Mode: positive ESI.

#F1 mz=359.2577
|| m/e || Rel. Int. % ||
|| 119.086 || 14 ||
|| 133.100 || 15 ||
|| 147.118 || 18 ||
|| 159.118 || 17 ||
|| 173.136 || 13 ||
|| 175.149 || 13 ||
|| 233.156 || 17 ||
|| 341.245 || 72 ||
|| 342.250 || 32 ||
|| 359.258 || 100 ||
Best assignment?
Ion formula C23H35O3+; adduct and structure open. tR 269 s.

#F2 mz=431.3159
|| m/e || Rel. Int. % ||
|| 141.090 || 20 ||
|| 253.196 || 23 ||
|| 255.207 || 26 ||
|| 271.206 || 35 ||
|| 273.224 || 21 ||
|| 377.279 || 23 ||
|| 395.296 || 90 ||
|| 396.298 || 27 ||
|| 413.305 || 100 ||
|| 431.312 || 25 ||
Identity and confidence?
Ion formula C27H43O4+; adduct and structure open. tR 270 s.

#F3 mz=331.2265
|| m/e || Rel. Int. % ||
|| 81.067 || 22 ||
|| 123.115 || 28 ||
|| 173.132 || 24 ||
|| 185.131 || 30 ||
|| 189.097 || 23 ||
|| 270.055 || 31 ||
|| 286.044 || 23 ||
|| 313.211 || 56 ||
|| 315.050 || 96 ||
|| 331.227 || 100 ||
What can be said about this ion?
Tentative composition C21H31O3+. tR 270 s.

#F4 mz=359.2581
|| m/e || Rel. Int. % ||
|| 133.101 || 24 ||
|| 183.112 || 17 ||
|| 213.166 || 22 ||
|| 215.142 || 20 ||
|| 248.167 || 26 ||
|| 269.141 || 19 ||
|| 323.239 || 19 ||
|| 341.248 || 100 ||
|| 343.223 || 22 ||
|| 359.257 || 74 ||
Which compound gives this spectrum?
Neutral losses: H2O to 341.248. Low-mass fragments fit 133.101 C10H13+. tR 270 s.

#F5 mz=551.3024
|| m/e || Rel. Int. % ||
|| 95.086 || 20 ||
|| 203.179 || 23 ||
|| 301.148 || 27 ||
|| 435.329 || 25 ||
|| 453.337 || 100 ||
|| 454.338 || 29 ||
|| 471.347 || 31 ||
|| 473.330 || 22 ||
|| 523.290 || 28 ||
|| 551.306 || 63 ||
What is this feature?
C30H47O7S+; most likely C30H46O7S as [M+H]+. No structure assigned. Confidence 0.80. tR 272 s.
Peak formulas, by exact mass: 95.086 C7H11+; 203.179 C15H23+; 435.329 C27H47O2S+ (C3O5 lost); 453.337 C30H45O3+ (H2O4S lost); 471.347 C30H47O4+ (SO3 lost); 551.306 C30H47O7S+ precursor

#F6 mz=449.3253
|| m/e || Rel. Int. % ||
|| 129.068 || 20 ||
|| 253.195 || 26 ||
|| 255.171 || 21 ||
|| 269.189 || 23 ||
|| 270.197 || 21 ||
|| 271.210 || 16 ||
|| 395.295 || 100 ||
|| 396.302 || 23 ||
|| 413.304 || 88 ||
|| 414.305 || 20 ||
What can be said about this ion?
Ion formula C27H45O5+; adduct and structure open. tR 272 s.

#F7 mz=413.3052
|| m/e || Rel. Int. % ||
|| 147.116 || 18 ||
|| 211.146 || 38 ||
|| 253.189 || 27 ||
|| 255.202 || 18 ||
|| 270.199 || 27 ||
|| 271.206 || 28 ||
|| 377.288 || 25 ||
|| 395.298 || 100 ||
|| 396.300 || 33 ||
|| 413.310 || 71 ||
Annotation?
Unassigned. tR 272 s.

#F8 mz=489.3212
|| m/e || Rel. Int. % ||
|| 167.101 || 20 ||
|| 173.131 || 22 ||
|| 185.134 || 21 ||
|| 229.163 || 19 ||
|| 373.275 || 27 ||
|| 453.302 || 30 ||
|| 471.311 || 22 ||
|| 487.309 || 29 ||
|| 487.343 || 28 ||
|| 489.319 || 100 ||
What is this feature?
Tentative composition C29H45O6+. tR 272 s.

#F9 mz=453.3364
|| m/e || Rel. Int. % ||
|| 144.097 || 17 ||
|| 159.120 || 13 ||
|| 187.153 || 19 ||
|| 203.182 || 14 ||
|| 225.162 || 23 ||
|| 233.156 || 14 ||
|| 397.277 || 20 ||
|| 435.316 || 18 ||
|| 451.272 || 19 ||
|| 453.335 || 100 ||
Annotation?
Tentative composition C30H45O3+. tR 273 s.

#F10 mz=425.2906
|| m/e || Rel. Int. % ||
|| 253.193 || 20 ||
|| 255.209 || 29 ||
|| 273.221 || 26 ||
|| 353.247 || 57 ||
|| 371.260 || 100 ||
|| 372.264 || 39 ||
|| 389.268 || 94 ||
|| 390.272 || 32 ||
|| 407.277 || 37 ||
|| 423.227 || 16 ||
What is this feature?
Tentative composition C24H41O6+. tR 274 s.

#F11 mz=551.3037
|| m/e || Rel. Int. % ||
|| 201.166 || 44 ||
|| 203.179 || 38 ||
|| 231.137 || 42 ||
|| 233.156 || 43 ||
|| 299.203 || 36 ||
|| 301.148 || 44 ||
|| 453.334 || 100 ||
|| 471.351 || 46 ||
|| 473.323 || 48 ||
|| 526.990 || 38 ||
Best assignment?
Tentative composition C30H47O7S+. tR 274 s.

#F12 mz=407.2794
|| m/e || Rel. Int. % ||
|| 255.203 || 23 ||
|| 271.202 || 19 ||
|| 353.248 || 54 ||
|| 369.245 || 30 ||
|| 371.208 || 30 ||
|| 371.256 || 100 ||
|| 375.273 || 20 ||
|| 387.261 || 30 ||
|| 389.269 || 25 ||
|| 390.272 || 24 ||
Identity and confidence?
C24H39O5+; most likely C24H38O5 as [M+H]+. No structure assigned. tR 275 s.

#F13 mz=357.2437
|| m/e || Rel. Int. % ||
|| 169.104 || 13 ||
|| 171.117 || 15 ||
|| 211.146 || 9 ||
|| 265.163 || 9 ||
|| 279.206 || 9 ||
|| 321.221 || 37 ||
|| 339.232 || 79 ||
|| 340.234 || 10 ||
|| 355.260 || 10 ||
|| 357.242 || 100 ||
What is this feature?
Tentative composition C23H33O3+. This scan alone may not settle the call. Confidence 0.82. tR 275 s.
Candidates, with the chance of each: Digitoxigenin, CC12CCC(O)CC1CCC1C2CCC2(C)C(C3=CC(=O)OC3)CCC12O as [M+H-H2O]+ (0.08); 3-Methoxypregna-3,5-diene-21,17alpha-carbolactone, COC1=CC2=CCC3C(CCC4(C)C3CCC43CCC(=O)O3)C2(C)CC1 as [M+H]+ (0.04); beta-Anhydroepidigitoxigenin, CC12CCC3C(CCC4CC(O)CCC43C)C1=CCC2C1=CC(=O)OC1 as [M+H]+ (0.04); none of these (0.84)
Peak formulas, by exact mass: 171.117 C13H15+ (C10H18O3 lost); 321.221 C23H29O+ (2 H2O lost); 339.232 C23H31O2+ (H2O lost); 357.242 C23H33O3+ precursor

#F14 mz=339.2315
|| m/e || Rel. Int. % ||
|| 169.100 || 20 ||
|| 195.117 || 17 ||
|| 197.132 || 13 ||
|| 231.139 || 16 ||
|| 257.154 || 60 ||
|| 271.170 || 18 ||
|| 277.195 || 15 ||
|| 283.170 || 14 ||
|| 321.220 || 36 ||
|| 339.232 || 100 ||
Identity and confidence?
Tentative composition C23H31O2+. Confidence 0.81. tR 276 s.
Peak formulas, by exact mass: 169.100 C13H13+ (C10H18O2 lost); 195.117 C15H15+ (C8H16O2 lost); 197.132 C15H17+ (C8H14O2 lost); 231.139 C15H19O2+ (C8H12 lost); 257.154 C17H21O2+ (C6H10 lost); 271.170 C18H23O2+ (C5H8 lost); 277.195 C21H25+ (C2H6O2 lost); 283.170 C19H23O2+ (C4H8 lost); 339.232 C23H31O2+ precursor

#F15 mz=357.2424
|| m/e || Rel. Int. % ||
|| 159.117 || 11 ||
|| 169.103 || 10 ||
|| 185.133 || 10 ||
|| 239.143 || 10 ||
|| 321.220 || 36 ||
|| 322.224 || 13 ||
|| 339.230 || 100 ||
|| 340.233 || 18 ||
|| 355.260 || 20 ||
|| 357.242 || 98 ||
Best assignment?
Tentative composition C23H33O3+. This scan alone may not settle the call. Confidence 0.84. tR 277 s.
Candidates, with the chance of each: Digitoxigenin, CC12CCC(O)CC1CCC1C2CCC2(C)C(C3=CC(=O)OC3)CCC12O as [M+H-H2O]+ (0.08); 3-Methoxypregna-3,5-diene-21,17alpha-carbolactone, COC1=CC2=CCC3C(CCC4(C)C3CCC43CCC(=O)O3)C2(C)CC1 as [M+H]+ (0.04); beta-Anhydroepidigitoxigenin, CC12CCC3C(CCC4CC(O)CCC43C)C1=CCC2C1=CC(=O)OC1 as [M+H]+ (0.04); none of these (0.84)
Peak formulas, by exact mass: 159.117 C12H15+ (C11H18O3 lost); 185.133 C14H17+ (C9H16O3 lost); 239.143 C17H19O+ (C6H14O2 lost); 321.220 C23H29O+ (2 H2O lost); 339.230 C23H31O2+ (H2O lost); 357.242 C23H33O3+ precursor

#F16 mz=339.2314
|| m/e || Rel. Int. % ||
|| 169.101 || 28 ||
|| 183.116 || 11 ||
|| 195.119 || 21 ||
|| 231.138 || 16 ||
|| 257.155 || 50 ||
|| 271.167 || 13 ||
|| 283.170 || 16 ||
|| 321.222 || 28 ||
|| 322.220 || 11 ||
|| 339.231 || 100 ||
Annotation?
Tentative composition C23H31O2+. tR 277 s.

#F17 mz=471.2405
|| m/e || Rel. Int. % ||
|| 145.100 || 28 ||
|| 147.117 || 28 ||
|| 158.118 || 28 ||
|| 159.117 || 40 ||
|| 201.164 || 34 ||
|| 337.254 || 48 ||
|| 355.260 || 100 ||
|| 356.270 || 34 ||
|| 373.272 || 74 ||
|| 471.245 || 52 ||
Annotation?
Low-mass fragments fit 159.117 C12H15+, 147.117 C11H15+. tR 279 s.

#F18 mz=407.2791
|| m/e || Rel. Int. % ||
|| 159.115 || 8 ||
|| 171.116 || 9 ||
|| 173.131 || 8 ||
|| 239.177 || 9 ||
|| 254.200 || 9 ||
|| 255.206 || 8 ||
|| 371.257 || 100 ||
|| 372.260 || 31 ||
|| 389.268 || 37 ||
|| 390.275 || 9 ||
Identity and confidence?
Ion formula C24H39O5+; adduct and structure open. This scan alone may not settle the call. Confidence 0.97. tR 280 s.
Peak formulas, by exact mass: 171.116 C13H15+; 371.257 C24H35O3+ (2 H2O lost); 389.268 C24H37O4+ (H2O lost)

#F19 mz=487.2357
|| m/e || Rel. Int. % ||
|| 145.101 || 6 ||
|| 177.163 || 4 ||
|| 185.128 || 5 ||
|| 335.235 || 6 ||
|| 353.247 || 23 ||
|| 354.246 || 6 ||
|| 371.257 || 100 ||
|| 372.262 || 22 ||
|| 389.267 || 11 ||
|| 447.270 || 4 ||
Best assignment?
Ion formula C24H39O8S+; adduct and structure open. This scan alone may not settle the call. Much of the strong signal is not assigned to this ion. tR 280 s.

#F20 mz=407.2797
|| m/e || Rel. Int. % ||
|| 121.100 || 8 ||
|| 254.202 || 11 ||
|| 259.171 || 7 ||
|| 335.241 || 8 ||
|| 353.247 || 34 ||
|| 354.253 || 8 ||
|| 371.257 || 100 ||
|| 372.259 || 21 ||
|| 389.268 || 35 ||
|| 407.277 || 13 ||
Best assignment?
C24H39O5+; most likely C24H38O5 as [M+H]+. No structure assigned. Confidence 0.81. tR 281 s.
Peak formulas, by exact mass: 254.202 C19H26+•; 353.247 C24H33O2+ (3 H2O lost); 371.257 C24H35O3+ (2 H2O lost); 389.268 C24H37O4+ (H2O lost); 407.277 C24H39O5+ precursor

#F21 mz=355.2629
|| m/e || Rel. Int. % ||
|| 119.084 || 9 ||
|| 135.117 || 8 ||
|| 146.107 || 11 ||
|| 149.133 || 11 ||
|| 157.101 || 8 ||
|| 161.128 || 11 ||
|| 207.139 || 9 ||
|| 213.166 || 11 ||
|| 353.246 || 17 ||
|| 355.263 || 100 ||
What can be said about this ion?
Ion formula C24H35O2+; adduct and structure open. tR 281 s.

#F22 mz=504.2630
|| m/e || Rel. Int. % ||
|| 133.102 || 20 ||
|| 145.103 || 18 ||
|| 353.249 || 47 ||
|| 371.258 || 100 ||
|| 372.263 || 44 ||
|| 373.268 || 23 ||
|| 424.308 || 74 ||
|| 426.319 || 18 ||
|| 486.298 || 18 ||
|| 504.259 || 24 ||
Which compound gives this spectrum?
Tentative composition C24H42NO8S+. Another ion of the same compound would help confirm this. tR 281 s.

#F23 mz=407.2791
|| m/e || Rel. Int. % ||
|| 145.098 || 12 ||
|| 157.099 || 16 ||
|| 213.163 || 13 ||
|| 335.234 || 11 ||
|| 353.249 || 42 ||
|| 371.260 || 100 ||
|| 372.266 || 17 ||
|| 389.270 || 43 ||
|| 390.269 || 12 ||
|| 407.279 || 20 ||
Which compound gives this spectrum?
Ion formula C24H39O5+; adduct and structure open. This scan alone may not settle the call. tR 282 s.

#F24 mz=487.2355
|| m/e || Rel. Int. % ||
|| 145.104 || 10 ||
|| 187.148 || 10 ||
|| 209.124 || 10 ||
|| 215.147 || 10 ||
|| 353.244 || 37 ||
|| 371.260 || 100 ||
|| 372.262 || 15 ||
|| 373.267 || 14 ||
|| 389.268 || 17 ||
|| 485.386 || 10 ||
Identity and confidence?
C24H39O8S+; most likely C24H38O8S as [M+H]+. No structure assigned. Confidence 0.81. tR 282 s.
Peak formulas, by exact mass: 145.104 C8H17S+; 187.148 C14H19+; 215.147 C12H23OS+; 371.260 C21H39O3S+ (C3O5 lost); 389.268 C24H37O4+ (H2O4S lost)

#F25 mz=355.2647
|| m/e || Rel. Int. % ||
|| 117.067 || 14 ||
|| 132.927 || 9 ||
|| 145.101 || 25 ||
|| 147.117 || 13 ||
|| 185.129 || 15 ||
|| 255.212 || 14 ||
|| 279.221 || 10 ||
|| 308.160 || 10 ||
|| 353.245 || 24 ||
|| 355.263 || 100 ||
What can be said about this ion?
Low-mass fragments fit 147.117 C11H15+, 145.101 C11H13+. tR 282 s.

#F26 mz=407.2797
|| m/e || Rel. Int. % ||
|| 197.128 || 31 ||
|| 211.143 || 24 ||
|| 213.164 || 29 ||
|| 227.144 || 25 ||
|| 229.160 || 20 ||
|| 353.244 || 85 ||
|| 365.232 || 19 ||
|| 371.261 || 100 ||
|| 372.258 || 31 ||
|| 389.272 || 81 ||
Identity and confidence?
Ion formula C24H39O5+; adduct and structure open. tR 283 s.

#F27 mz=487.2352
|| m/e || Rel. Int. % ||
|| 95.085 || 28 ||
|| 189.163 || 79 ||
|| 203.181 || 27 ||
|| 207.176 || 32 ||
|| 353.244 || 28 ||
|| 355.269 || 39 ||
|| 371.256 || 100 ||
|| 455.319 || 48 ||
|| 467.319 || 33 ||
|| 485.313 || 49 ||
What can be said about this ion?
Ion formula C24H39O8S+; adduct and structure open. This scan alone may not settle the call. tR 283 s.

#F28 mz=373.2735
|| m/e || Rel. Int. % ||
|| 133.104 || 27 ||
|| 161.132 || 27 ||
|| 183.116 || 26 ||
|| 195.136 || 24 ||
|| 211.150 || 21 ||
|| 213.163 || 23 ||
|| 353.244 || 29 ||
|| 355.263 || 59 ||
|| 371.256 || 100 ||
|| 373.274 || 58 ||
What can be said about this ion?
Ion formula C24H37O3+; adduct and structure open. tR 284 s.

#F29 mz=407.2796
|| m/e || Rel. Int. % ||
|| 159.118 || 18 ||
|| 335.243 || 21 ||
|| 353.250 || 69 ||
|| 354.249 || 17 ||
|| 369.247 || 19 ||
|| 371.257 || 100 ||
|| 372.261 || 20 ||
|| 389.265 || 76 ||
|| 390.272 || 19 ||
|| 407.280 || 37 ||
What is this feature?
Ion formula C24H39O5+; adduct and structure open. This scan alone may not settle the call. tR 285 s.

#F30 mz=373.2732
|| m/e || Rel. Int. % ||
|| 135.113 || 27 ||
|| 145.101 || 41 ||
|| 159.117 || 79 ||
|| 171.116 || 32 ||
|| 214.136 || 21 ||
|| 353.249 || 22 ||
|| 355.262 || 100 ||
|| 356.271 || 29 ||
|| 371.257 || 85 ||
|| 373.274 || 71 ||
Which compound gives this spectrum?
Ion formula C24H37O3+; adduct and structure open. tR 285 s.

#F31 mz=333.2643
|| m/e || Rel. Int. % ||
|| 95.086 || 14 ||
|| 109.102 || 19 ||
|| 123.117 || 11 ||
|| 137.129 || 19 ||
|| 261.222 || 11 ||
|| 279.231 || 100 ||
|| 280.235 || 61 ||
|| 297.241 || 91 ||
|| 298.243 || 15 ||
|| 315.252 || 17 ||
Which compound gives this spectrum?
C18H37O5+; most likely C18H36O5 as [M+H]+. No structure assigned. tR 285 s.

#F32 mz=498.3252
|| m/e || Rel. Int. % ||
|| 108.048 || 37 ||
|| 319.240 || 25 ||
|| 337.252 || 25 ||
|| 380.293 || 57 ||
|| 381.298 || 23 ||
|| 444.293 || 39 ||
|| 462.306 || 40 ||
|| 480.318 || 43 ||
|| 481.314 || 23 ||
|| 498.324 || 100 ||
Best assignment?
C27H48NO5S+; most likely C27H47NO5S as [M+H]+. No structure assigned. tR 287 s.

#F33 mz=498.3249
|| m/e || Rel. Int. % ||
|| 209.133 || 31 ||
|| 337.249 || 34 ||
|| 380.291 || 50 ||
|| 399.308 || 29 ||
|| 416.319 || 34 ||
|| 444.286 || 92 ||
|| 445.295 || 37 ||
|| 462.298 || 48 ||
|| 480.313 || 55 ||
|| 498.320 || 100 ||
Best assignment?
Neutral losses: H2O to 480.313. tR 290 s.

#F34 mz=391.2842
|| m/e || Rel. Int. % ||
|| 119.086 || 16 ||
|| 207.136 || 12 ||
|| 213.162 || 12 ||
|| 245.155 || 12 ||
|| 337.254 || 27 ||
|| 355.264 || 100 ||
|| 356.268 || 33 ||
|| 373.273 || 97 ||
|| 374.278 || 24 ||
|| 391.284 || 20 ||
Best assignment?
[M+H]+ of C24H38O4; a weak lead is 3a,7k-chenodeoxy-cholic-acid, CC(CCC(=O)O)C1CCC2C3C(=O)CC4CC(O)CCC4(C)C3CCC12C or something close to it. Confidence 0.65. tR 290 s.
Candidates, with the chance of each: 3a,7k-chenodeoxy-cholic-acid, CC(CCC(=O)O)C1CCC2C3C(=O)CC4CC(O)CCC4(C)C3CCC12C as [M+H]+ (0.15); 3beta-Hydroxy-11-oxo-5beta-cholan-24-oic Acid, CC(CCC(=O)O)C1CCC2C3CCC4CC(O)CCC4(C)C3C(=O)CC12C as [M+H]+ (0.09); CC(CCC(=O)O)C1CCC2C3CC(=O)C4CC(O)CCC4(C)C3CCC12C as [M+H]+ (0.08); 6a,12a-Dihydroxylithocholic acid, CC(CCC(=O)O)C1CCC2C3CC(O)C4CC(O)CCC4(C)C3CC(O)C12C as [M+H-H2O]+ (0.05); CC(CCC(=O)O)C1CCC2C3CCC4CCCCC4(C)C3C(=O)C(O)C12C as [M+H]+ (0.03); none of these (0.60)
Peak formulas, by exact mass: 119.086 C9H11+; 355.264 C24H35O2+ (2 H2O lost); 373.273 C24H37O3+ (H2O lost); 391.284 C24H39O4+ precursor

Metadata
Organism or sample type: Mus musculus
MS platform: Bruker impact HD (Q-TOF)
Preparation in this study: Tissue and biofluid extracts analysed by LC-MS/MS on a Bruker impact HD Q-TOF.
Time: embryonic day 17.5
Dataset: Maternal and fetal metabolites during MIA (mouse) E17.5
Tags: Microbiome, pregnancy, fetomaternal
Repository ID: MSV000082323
